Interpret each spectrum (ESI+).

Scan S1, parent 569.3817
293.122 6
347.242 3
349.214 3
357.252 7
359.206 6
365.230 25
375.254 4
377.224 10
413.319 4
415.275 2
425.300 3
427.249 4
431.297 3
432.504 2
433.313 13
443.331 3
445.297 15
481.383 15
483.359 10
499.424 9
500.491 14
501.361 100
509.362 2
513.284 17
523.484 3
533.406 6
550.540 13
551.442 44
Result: The ion is C35H53O6+. This scan alone may not settle the call. Elutes at 8.9 min.

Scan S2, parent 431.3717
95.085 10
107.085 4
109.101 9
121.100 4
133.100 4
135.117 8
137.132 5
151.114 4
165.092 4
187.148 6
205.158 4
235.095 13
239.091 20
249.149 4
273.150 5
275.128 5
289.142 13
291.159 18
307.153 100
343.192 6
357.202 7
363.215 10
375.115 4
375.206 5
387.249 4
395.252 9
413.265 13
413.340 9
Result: Tentative composition C25H51O5+. Another ion of the same compound would help confirm this. Some main peaks are unassigned, so the spectrum may be mixed. Elutes at 9.0 min.

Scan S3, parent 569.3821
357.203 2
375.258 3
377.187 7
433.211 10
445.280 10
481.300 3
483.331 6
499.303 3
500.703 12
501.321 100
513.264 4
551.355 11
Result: Tentative composition C35H53O6+. Estimated probability 0.59. Elutes at 9.1 min.
Fragment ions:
  501.321 = C30H45O6+ (C5H8 lost)

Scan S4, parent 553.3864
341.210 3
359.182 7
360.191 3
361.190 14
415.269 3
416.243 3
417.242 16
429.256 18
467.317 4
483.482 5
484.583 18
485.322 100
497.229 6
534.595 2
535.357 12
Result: The ion is C35H53O5+. This scan alone may not settle the call. Elutes at 9.0 min.

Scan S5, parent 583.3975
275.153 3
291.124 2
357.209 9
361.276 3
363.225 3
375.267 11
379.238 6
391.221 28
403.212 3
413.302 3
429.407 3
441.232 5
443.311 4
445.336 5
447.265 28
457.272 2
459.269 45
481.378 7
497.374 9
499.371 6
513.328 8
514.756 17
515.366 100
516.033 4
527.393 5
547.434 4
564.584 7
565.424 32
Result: The ion is C36H55O6+. This scan alone may not settle the call. Some main peaks are unassigned, so the spectrum may be mixed. Elutes at 9.0 min.

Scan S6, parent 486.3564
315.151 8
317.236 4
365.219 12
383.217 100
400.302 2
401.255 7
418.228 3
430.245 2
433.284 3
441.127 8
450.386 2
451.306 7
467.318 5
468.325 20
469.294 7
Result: Tentative composition C30H48NO4+. This scan alone may not settle the call. Some main peaks are unassigned, so the spectrum may be mixed. Elutes at 8.9 min.

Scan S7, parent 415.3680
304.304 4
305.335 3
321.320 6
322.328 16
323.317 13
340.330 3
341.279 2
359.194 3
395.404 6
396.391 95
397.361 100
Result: Tentative composition C25H49O4+. The selected precursor is its M+2 isotope peak. Elutes at 9.0 min.

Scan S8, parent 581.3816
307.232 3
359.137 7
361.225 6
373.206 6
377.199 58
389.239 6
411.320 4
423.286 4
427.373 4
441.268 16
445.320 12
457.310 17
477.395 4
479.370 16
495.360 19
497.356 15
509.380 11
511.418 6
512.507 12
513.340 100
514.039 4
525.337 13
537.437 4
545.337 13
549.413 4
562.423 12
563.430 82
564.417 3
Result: Tentative composition C36H53O6+. This scan alone may not settle the call. Elutes at 9.1 min.

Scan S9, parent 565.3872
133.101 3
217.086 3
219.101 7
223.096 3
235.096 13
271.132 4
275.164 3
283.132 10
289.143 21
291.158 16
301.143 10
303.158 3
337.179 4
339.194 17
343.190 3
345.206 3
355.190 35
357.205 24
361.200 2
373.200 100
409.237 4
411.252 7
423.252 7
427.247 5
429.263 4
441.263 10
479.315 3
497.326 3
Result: Tentative composition C36H53O5+. Class: Prenol lipids. Estimated probability 0.88. Elutes at 9.0 min.
Fragment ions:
  441.263 = C27H37O5+ (C9H16 lost)
  429.263 = C26H37O5+ (C10H16 lost)
  427.247 = C26H35O5+ (C10H18 lost)
  423.252 = C27H35O4+ (C9H18O lost)
  411.252 = C26H35O4+ (C10H18O lost)
  373.200 = C22H29O5+ (C14H24 lost)
  357.205 = C22H29O4+
  355.190 = C22H27O4+
  339.194 = C22H27O3+
  301.143 = C18H21O4+
  291.158 = C17H23O4+
  289.143 = C17H21O4+
  283.132 = C18H19O3+
  235.096 = C13H15O4+
  219.101 = C13H15O3+

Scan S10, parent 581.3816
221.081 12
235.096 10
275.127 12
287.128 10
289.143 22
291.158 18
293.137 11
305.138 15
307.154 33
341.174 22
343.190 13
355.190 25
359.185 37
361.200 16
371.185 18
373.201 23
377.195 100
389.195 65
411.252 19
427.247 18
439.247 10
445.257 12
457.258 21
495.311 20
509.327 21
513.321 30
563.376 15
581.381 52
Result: Tentative composition C36H53O6+. Estimated probability 0.88. Elutes at 9.1 min.
Fragment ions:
  581.381 = C36H53O6+ (precursor)
  513.321 = C31H45O6+ (C5H8 lost)
  509.327 = C32H45O5+ (C4H8O lost)
  495.311 = C31H43O5+ (C5H10O lost)
  457.258 = C27H37O6+ (C9H16 lost)
  445.257 = C26H37O6+ (C10H16 lost)
  439.247 = C27H35O5+ (C9H18O lost)
  427.247 = C26H35O5+ (C10H18O lost)
  411.252 = C26H35O4+ (C10H18O2 lost)
  389.195 = C22H29O6+ (C14H24 lost)
  377.195 = C21H29O6+
  373.201 = C22H29O5+
  371.185 = C22H27O5+
  361.200 = C21H29O5+
  359.185 = C21H27O5+
  355.190 = C22H27O4+
  343.190 = C21H27O4+
  341.174 = C21H25O4+
  307.154 = C17H23O5+
  305.138 = C17H21O5+
  293.137 = C16H21O5+
  291.158 = C17H23O4+
  289.143 = C17H21O4+
  287.128 = C17H19O4+
  275.127 = C16H19O4+
  235.096 = C13H15O4+
  221.081 = C12H13O4+

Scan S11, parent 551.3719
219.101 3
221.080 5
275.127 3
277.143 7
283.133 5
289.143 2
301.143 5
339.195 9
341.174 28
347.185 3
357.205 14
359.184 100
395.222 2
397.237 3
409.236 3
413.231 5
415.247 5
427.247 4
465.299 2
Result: C35H51O5+; most likely C35H50O5 as [M+H]+. No structure assigned. Class: Prenol lipids. Estimated probability 0.75. Elutes at 9.0 min.
Fragment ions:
  427.247 = C26H35O5+ (C9H16 lost)
  415.247 = C25H35O5+ (C10H16 lost)
  413.231 = C25H33O5+ (C10H18 lost)
  359.184 = C21H27O5+ (C14H24 lost)
  357.205 = C22H29O4+ (C13H22O lost)
  341.174 = C21H25O4+
  339.195 = C22H27O3+
  301.143 = C18H21O4+
  283.133 = C18H19O3+
  277.143 = C16H21O4+
  221.080 = C12H13O4+

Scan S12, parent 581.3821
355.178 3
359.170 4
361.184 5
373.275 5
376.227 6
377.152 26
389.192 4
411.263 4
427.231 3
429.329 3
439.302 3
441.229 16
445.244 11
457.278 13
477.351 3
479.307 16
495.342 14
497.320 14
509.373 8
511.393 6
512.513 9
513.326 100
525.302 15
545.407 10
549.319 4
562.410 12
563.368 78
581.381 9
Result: Tentative composition C36H53O6+. This scan alone may not settle the call. Elutes at 8.9 min.

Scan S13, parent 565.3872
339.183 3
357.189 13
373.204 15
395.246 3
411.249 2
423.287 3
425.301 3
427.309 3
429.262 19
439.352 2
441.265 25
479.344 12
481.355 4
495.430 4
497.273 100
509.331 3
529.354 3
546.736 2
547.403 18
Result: Tentative composition C36H53O5+. This scan alone may not settle the call. Some main peaks are unassigned, so the spectrum may be mixed. Elutes at 9.0 min.

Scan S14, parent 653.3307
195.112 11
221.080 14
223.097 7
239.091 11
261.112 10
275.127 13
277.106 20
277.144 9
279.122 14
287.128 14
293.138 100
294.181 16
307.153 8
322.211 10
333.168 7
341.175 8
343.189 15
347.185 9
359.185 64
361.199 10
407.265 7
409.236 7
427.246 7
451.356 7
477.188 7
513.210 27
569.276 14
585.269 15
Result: Tentative composition C33H50N4NaO6S+. This scan alone may not settle the call. Estimated probability 0.62. Elutes at 8.9 min.
Fragment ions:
  585.269 = C28H42N4NaO6S+ (C5H8 lost)
  451.356 = C31H47O2+
  322.211 = C17H28N3O3+
  294.181 = C15H24N3O3+
  239.091 = C12H15O5+
  221.080 = C12H13O4+
  195.112 = C10H15N2O2+
Chance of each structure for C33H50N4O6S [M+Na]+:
  Remikiren, CC(C)(C)S(=O)(=O)CC(Cc1ccccc1)C(=O)NC(Cc1cnc[nH]1)C(=O)NC(CC1CCCCC1)C(O)C(O)C1CC1 25%
  none of these 75%

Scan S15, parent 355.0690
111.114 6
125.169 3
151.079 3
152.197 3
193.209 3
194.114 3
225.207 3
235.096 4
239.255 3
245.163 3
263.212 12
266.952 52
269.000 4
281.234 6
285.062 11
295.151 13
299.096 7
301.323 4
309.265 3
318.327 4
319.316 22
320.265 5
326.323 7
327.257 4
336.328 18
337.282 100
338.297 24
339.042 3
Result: Likely siloxane background ion. This scan alone may not settle the call. Estimated probability 0.93. Elutes at 8.9 min.

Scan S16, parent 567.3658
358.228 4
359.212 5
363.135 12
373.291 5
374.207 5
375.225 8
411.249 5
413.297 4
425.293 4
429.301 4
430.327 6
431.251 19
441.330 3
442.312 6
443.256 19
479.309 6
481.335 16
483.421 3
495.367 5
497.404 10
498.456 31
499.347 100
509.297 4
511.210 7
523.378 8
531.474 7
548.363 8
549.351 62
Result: Tentative composition C35H51O6+. This scan alone may not settle the call. Some main peaks are unassigned, so the spectrum may be mixed. Elutes at 9.0 min.

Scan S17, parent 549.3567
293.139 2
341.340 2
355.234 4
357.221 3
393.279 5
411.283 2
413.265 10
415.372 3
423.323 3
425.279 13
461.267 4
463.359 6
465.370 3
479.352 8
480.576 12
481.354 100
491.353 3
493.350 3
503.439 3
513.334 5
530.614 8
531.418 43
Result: Tentative composition C36H45N4O+. This scan alone may not settle the call. Elutes at 9.0 min.

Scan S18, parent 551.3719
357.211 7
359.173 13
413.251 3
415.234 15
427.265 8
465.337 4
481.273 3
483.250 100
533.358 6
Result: Tentative composition C35H51O5+. This scan alone may not settle the call. Some main peaks are unassigned, so the spectrum may be mixed. Elutes at 9.0 min.

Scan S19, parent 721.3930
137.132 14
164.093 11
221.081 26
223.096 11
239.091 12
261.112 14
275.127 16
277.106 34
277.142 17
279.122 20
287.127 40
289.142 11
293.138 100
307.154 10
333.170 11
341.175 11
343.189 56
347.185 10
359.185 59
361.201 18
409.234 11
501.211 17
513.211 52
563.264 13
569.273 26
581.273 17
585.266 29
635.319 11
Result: Tentative formulas, best first: C42H57O10+ (score 0.68, explains 100%). Top candidate: [M+H]+ of C42H56O10. Under C42H57O10+: peaks explained: 635.319 C37H47O9+, 585.266 C32H41O10+, 581.273 C33H41O9+, 569.273 C32H41O9+, 563.264 C33H39O8+, 513.211 C28H33O9+, 501.211 C27H33O9+, 361.201 C21H29O5+, 359.185 C21H27O5+, 347.185 C20H27O5+, 343.189 C21H27O4+, 333.170 C19H25O5+, 307.154 C17H23O5+, 293.138 C16H21O5+, 289.142 C17H21O4+, 287.127 C17H19O4+, 279.122 C15H19O5+, 277.142 C16H21O4+, 277.106 C15H17O5+, 275.127 C16H19O4+, 261.112 C15H17O4+, 239.091 C12H15O5+, 223.096 C12H15O4+, 221.081 C12H13O4+, 137.132 C10H17+. Elutes at 8.9 min.

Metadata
Source given for the study: soil microbial community
MS platform: LTQ Orbitrap Velos Pro
Sample: treatment: rewetting with water to 19% gravimetric water; material: arid grassland soil; method: LC-MS/MS positive mode, reversed-phase lipidomics; time: 90 min after wet-up
Title: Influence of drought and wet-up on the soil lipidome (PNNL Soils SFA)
Tags: soil lipidomics, drought, wet-up
Repository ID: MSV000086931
